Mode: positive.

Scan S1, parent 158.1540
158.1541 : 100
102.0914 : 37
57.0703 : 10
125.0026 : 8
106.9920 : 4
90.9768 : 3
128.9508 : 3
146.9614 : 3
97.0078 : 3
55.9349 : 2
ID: Likely formula C9H19NO ([M+H]+, ion C9H20NO+). It comes off at 5.1 min.
Peaks: m/z 158.1541 C9H20NO+ (precursor); m/z 102.0914 C5H12NO+ (loss of C4H8); m/z 57.0703 C4H9+
Possible structures for C9H19NO [M+H]+ (probability): 3-methyl-N-(2-methylpropyl)butanamide, CC(C)CNC(=O)CC(C)C 6%; N-(2-methylpropyl)pentanamide, CCCCC(=O)NCC(C)C 6%; N,N-dibutylformamide, CCCCN(C=O)CCCC 5%; other 83%

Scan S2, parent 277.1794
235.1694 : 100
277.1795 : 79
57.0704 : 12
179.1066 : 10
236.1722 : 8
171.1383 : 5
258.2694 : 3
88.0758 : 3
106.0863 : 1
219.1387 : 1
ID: Tentatively (2,6-ditert-butyl-4-formylphenyl) acetate, CC(=O)Oc1c(C(C)(C)C)cc(C=O)cc1C(C)(C)C or a related isomer (C17H24O3, [M+H]+). It comes off at 5.1 min.
Peaks: m/z 277.1795 C17H25O3+ (precursor); m/z 235.1694 C15H23O2+ (loss of C2H2O); m/z 179.1066 C11H15O2+ (loss of C6H10O); m/z 171.1383 C10H19O2+; m/z 57.0704 C4H9+
Possible structures for C17H24O3 [M+H]+ (probability): (2,6-ditert-butyl-4-formylphenyl) acetate, CC(=O)Oc1c(C(C)(C)C)cc(C=O)cc1C(C)(C)C 21%; (2,4-ditert-butyl-6-formylphenyl) acetate, CC(=O)Oc1c(C=O)cc(C(C)(C)C)cc1C(C)(C)C 5%; (3,6-ditert-butyl-2-formylphenyl) acetate, CC(=O)Oc1c(C(C)(C)C)ccc(C(C)(C)C)c1C=O 3%; CC(=O)OC=C1C=C(C(C)(C)C)C(=O)C(C(C)(C)C)=C1 3%; other 68%

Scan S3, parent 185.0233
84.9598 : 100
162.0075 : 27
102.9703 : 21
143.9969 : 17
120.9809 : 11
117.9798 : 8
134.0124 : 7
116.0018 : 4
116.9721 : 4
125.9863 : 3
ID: Likely calcium adduct ion: CaC5H9N2O3+. It comes off at 5.1 min.

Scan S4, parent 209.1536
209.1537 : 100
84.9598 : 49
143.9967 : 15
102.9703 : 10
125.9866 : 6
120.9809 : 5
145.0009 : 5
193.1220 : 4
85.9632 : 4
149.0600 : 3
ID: The ion is C13H21O2+. This ion alone may not settle the call. It comes off at 4.9 min.

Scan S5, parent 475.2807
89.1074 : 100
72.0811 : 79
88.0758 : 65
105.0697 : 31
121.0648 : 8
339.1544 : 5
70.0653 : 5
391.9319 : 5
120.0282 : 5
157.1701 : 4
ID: Tentative composition C23H43N2O6S+. A better scan would help confirm this. It comes off at 5.1 min.
Peaks: m/z 157.1701 C9H21N2+; m/z 121.0648 C8H9O+; m/z 120.0282 C3H6NO4+; m/z 105.0697 C8H9+; m/z 89.1074 C4H13N2+; m/z 88.0758 C4H10NO+; m/z 72.0811 C4H10N+; m/z 70.0653 C4H8N+

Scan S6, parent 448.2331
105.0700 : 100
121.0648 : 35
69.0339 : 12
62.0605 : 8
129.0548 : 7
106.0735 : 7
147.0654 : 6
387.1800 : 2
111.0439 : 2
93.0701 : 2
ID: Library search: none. Tentative formulas, best first: C24H34NO7+ (93% of fragment height). Assuming C24H34NO7+: peaks explained: 147.0654 C6H11O4+, 129.0548 C6H9O3+, 121.0648 C8H9O+, 105.0700 C8H9+, 69.0339 C4H5O+. It comes off at 5.1 min.

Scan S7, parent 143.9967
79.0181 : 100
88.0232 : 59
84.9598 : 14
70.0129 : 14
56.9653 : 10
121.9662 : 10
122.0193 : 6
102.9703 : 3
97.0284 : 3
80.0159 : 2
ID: Likely inorganic or metal-containing ion. A better scan would help confirm this. It comes off at 5.1 min.

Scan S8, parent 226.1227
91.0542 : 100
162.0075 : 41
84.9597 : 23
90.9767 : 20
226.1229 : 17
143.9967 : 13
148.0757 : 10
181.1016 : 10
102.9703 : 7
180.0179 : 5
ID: Tentative composition C15H16NO+. It comes off at 4.9 min.
Peaks: m/z 226.1229 C15H16NO+ (precursor); m/z 181.1016 C14H13+ (loss of CH3NO); m/z 148.0757 C9H10NO+ (loss of C6H6); m/z 91.0542 C7H7+

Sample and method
Run details: a blank or control run
